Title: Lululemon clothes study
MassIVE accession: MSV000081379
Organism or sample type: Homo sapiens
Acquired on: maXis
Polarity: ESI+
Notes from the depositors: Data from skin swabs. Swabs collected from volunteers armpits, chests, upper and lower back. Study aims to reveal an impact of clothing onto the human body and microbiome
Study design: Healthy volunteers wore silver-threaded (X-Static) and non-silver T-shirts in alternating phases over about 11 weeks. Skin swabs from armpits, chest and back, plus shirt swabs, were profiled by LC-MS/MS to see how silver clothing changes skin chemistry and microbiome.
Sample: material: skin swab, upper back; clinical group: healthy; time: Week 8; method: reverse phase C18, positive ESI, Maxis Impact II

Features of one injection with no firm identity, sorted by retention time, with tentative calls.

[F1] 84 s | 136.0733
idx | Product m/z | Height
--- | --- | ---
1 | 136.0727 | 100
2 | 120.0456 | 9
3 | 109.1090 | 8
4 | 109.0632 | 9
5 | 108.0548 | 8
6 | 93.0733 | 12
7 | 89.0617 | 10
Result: Ion formula probably C6H11NNaO+. A better scan would help confirm this.

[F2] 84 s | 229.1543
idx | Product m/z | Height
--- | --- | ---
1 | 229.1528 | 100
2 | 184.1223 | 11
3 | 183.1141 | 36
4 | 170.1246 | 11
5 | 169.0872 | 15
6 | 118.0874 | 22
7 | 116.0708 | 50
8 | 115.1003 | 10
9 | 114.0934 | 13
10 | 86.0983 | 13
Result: Likely formula C11H20N2O3 ([M+H]+, ion C11H21N2O3+). A better scan would help confirm this. Estimated probability 0.74.
Chance of each structure for C11H20N2O3 [M+H]+: H-Ile-Pro-OH, CCC(C)C(N)C(=O)N1CCCC1C(=O)O, p=0.10 | none of these, p=0.90
Assigned peaks: 86.0983 = C5H12N+ | 116.0708 = C5H10NO2+ | 118.0874 = C5H12NO2+ | 169.0872 = C9H13O3+ (C2H8N2 lost) | 183.1141 = C9H15N2O2+ (C2H6O lost) | 229.1528 = C11H21N2O3+ precursor

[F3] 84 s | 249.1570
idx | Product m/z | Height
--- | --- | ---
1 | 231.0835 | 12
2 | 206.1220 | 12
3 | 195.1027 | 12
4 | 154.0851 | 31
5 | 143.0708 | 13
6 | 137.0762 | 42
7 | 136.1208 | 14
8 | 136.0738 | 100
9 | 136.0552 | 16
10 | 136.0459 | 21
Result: The ion is C12H22N2NaO2+. A better scan would help confirm this. Estimated probability 0.98.
Assigned peaks: 136.0738 = C6H11NNaO+

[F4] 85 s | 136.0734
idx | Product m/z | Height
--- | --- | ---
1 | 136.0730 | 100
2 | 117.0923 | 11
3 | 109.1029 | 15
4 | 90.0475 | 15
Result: Ion formula probably C6H11NNaO+. A better scan would help confirm this.

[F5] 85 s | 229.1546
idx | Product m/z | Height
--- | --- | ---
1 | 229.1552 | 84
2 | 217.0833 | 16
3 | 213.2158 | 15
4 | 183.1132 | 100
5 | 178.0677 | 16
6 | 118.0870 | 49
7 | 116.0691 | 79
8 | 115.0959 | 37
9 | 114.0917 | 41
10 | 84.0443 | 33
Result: Ion formula probably C11H21N2O3+. Estimated probability 0.51.
Assigned peaks: 84.0443 = C4H6NO+ | 114.0917 = C6H12NO+ | 116.0691 = C5H10NO2+ | 118.0870 = C5H12NO2+ | 183.1132 = C9H15N2O2+ (C2H6O lost) | 229.1552 = C11H21N2O3+ precursor

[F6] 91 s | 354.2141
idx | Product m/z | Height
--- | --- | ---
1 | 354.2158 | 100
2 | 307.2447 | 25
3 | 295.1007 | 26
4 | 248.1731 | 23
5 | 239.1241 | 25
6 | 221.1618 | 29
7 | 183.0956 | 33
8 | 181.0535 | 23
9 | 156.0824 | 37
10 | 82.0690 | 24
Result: Unassigned.

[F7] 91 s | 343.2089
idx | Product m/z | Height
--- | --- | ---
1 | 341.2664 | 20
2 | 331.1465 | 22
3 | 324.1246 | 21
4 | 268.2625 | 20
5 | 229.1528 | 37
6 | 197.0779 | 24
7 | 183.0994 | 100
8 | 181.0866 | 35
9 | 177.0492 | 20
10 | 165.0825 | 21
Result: The ion is C16H32NaO6+. A better scan would help confirm this. Some main peaks are unassigned, so the spectrum may be mixed.

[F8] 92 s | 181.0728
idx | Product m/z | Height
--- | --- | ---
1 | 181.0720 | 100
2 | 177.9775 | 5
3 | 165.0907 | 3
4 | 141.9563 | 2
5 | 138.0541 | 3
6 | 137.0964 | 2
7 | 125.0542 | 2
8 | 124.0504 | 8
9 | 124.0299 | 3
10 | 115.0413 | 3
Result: Reads as inorganic or metal-containing ion. A better scan would help confirm this. Estimated probability 0.76.

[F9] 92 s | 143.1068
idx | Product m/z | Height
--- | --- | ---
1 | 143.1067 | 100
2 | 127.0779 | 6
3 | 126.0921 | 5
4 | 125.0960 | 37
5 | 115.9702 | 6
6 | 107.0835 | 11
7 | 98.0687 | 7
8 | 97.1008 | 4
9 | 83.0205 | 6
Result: Likely formula C8H14O2 ([M+H]+, ion C8H15O2+). A better scan would help confirm this. Estimated probability 0.88.
Chance of each structure for C8H14O2 [M+H]+: gamma-Octanolactone, CCCCC1CCC(=O)O1, p=0.23 | 5-hydroxy-3-methylhept-6-en-2-one, C=CC(O)CC(C)C(C)=O, p=0.04 | 9-oxabicyclo[3.3.1]nonan-2-ol, OC1CCC2CCCC1O2, p=0.04 | none of these, p=0.69
Assigned peaks: 97.1008 = C7H13+ (CH2O2 lost) | 125.0960 = C8H13O+ (H2O lost) | 143.1067 = C8H15O2+ precursor

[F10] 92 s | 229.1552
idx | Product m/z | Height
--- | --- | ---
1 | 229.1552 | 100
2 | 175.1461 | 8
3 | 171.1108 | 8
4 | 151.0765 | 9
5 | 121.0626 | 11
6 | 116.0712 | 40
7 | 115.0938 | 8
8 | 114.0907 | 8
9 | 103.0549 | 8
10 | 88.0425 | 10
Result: Ion formula probably C11H21N2O3+. A better scan would help confirm this.

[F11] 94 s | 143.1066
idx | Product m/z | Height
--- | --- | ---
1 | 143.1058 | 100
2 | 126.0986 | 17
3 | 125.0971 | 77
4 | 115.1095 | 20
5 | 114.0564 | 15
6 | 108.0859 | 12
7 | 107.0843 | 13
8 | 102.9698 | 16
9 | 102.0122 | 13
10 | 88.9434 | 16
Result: Likely formula C8H14O2 ([M+H]+, ion C8H15O2+).

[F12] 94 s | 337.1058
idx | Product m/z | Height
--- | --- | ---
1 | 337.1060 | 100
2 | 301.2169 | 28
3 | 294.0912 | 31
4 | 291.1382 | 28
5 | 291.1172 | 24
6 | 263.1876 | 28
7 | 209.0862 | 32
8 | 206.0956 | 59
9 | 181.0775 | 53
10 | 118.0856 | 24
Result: Ion formula probably C18H18NaO5+. Another ion of the same compound would help confirm this. Some main peaks are unassigned, so the spectrum may be mixed.

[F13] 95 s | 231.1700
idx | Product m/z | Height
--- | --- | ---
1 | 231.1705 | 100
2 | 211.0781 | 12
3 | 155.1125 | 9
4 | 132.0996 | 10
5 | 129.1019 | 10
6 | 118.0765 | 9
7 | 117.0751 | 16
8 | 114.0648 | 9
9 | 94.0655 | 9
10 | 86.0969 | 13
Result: Ion formula probably C11H23N2O3+. A better scan would help confirm this.

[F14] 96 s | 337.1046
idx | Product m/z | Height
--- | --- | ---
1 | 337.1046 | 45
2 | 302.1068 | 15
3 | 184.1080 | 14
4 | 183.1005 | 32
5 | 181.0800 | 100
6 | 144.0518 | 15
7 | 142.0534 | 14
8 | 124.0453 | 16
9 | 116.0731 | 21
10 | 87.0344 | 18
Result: Ion formula probably C18H18NaO5+. Another ion of the same compound would help confirm this. Some main peaks are unassigned, so the spectrum may be mixed.

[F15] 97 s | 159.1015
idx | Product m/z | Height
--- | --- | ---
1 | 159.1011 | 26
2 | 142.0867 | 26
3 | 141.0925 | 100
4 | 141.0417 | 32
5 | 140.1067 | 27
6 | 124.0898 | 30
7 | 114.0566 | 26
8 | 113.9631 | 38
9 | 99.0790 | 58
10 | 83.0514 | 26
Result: Likely formula C8H14O3 ([M+H]+, ion C8H15O3+).

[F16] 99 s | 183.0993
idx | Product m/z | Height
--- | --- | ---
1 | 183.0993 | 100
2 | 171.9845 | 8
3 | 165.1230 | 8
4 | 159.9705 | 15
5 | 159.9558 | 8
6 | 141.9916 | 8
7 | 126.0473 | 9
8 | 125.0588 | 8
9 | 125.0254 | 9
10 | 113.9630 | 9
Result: Ion formula probably C10H15O3+. A better scan would help confirm this.

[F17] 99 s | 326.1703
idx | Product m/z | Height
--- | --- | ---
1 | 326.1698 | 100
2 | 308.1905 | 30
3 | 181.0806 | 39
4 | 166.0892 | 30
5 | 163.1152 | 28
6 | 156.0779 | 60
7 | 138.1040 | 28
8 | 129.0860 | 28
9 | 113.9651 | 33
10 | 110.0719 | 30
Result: Unassigned.

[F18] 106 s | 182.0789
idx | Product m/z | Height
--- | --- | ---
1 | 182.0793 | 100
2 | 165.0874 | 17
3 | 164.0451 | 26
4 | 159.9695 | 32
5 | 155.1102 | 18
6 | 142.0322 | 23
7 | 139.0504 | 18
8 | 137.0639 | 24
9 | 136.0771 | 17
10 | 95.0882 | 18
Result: The ion is C7H13NNaO3+. Another ion of the same compound would help confirm this.

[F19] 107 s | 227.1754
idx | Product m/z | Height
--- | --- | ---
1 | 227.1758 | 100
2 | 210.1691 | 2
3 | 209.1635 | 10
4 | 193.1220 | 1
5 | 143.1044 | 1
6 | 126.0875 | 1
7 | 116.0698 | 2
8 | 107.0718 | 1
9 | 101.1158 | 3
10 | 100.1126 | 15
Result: Ion formula probably C12H23N2O2+. Estimated probability 0.54.
Assigned peaks: 100.1126 = C6H14N+ | 116.0698 = C5H10NO2+ | 209.1635 = C12H21N2O+ (H2O lost) | 227.1758 = C12H23N2O2+ precursor

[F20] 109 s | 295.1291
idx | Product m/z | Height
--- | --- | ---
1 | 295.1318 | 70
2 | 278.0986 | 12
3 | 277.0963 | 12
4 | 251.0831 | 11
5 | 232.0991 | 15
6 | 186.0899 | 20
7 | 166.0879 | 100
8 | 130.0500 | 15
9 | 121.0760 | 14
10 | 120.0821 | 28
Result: [M+H]+ of C14H18N2O5; best candidate, uncertain: Glutamylphenylalanine, NC(CCC(=O)NC(Cc1ccccc1)C(=O)O)C(=O)O. Estimated probability 0.62.
Chance of each structure for C14H18N2O5 [M+H]+: Glutamylphenylalanine, NC(CCC(=O)NC(Cc1ccccc1)C(=O)O)C(=O)O, p=0.62 | none of these, p=0.38
Assigned peaks: 120.0821 = C8H10N+ | 121.0760 = C7H9N2+ | 130.0500 = C5H8NO3+ | 166.0879 = C9H12NO2+ | 186.0899 = C12H12NO+ | 232.0991 = C13H14NO3+ (CH5NO2 lost) | 295.1318 = C14H19N2O5+ precursor

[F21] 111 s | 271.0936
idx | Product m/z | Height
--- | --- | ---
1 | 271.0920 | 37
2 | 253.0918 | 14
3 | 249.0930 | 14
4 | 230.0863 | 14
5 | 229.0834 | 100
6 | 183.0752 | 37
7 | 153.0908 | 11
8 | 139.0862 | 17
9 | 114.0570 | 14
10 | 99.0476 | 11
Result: Likely formula C11H14N2O6 ([M+H]+, ion C11H15N2O6+). A better scan would help confirm this. Estimated probability 0.74.
Assigned peaks: 139.0862 = C7H11N2O+ | 153.0908 = C9H13O2+ | 183.0752 = C8H11N2O3+ (C3H4O3 lost) | 229.0834 = C9H13N2O5+ (C2H2O lost) | 271.0920 = C11H15N2O6+ precursor

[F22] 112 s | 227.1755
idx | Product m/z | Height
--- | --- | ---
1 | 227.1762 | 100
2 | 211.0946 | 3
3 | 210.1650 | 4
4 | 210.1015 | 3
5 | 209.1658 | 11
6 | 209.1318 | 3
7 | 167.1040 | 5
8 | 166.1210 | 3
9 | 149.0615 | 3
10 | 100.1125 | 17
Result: Ion formula probably C12H23N2O2+.

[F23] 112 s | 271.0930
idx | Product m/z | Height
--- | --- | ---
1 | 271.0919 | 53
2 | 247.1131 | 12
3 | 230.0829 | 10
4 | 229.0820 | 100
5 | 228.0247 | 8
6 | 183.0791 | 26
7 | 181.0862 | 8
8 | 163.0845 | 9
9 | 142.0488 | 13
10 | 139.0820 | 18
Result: Likely formula C11H14N2O6 ([M+H]+, ion C11H15N2O6+). A better scan would help confirm this. Estimated probability 0.81.
Assigned peaks: 142.0488 = C6H8NO3+ | 181.0862 = C10H13O3+ (CH2N2O3 lost) | 229.0820 = C9H13N2O5+ (C2H2O lost) | 271.0919 = C11H15N2O6+ precursor

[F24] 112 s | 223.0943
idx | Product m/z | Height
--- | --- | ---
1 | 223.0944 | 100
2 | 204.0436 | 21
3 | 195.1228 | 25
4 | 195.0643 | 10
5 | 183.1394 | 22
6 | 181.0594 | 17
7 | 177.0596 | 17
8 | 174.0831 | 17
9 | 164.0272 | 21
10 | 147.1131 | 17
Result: Ion formula probably C10H16NaO4+. A better scan would help confirm this.

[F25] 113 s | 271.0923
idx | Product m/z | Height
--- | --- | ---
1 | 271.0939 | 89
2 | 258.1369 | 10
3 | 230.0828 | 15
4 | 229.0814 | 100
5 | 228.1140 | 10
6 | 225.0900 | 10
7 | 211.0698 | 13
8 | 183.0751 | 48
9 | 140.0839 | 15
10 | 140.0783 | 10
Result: Ion formula probably C11H15N2O6+. Estimated probability 0.60.
Assigned peaks: 183.0751 = C8H11N2O3+ (C3H4O3 lost) | 211.0698 = C9H11N2O4+ (C2H4O2 lost) | 229.0814 = C9H13N2O5+ (C2H2O lost) | 271.0939 = C11H15N2O6+ precursor

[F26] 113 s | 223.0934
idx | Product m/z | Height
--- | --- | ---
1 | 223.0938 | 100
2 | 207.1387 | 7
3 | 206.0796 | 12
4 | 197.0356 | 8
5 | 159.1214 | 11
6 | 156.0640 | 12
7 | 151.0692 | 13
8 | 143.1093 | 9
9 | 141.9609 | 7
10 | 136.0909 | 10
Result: Ion formula probably C10H16NaO4+. A better scan would help confirm this.

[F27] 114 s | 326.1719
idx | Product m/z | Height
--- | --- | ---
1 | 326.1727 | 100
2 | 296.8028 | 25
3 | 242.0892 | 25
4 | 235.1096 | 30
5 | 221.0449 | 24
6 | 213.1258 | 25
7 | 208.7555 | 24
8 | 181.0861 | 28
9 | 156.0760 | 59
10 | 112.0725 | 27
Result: Precursor loses C3H9NO2 to 235.1096. Ranked ion formulas (unconfirmed): C15H24N3O5+ (52% of fragment height).

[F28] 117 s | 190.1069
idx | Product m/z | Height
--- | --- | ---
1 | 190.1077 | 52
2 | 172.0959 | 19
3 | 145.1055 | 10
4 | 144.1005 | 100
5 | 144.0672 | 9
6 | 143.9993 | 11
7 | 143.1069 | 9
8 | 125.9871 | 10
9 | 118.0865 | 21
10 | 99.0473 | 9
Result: The ion is C8H16NO4+. A better scan would help confirm this. Estimated probability 0.97.
Assigned peaks: 118.0865 = C5H12NO2+ (C3H4O2 lost) | 144.0672 = C6H10NO3+ (C2H6O lost) | 144.1005 = C7H14NO2+ (CH2O2 lost) | 172.0959 = C8H14NO3+ (H2O lost) | 190.1077 = C8H16NO4+ precursor

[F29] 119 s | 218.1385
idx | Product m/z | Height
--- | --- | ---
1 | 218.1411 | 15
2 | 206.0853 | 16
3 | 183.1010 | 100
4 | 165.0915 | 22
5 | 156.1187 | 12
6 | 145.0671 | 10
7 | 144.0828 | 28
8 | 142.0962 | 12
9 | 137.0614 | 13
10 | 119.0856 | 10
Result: Ion formula probably C10H20NO4+. Estimated probability 0.85.
Assigned peaks: 119.0856 = C9H11+ (CH9NO4 lost) | 137.0614 = C8H9O2+ (C2H11NO2 lost) | 165.0915 = C10H13O2+ (2 H2O + NH3 lost) | 183.1010 = C10H15O3+ (H2O + NH3 lost) | 218.1411 = C10H20NO4+ precursor

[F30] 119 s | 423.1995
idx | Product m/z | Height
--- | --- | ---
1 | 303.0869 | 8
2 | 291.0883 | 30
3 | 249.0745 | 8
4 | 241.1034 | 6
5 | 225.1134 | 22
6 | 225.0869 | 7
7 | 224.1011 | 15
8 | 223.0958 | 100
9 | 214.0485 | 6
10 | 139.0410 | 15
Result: Ion formula probably C20H32NaO8+. A better scan would help confirm this. Estimated probability 0.84.
Assigned peaks: 225.1134 = C12H17O4+ | 241.1034 = C10H18NaO5+ | 249.0745 = C11H14NaO5+

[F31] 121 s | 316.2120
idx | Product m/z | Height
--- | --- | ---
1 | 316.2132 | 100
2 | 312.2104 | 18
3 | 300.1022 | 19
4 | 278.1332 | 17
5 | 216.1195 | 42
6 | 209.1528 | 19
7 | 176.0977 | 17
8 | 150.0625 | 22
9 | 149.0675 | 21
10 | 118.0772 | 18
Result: Ion formula probably C16H30NO5+. A better scan would help confirm this. Some main peaks are unassigned, so the spectrum may be mixed.

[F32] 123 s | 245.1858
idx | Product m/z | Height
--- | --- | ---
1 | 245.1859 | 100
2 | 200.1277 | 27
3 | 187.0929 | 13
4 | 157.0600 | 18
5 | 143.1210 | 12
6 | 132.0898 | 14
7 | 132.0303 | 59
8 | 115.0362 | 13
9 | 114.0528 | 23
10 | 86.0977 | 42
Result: Ion formula probably C12H25N2O3+. A better scan would help confirm this.

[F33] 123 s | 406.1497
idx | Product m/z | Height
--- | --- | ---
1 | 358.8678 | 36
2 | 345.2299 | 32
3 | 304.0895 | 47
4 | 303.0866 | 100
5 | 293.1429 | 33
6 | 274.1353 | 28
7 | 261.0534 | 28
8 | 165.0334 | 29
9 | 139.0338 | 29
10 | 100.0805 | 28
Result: No annotation.

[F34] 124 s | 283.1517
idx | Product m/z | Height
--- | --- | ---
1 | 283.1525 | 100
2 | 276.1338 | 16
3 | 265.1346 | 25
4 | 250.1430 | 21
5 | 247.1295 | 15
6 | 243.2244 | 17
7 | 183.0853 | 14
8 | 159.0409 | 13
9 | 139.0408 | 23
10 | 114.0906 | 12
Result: Precursor loses 2 H2O to 247.1295.
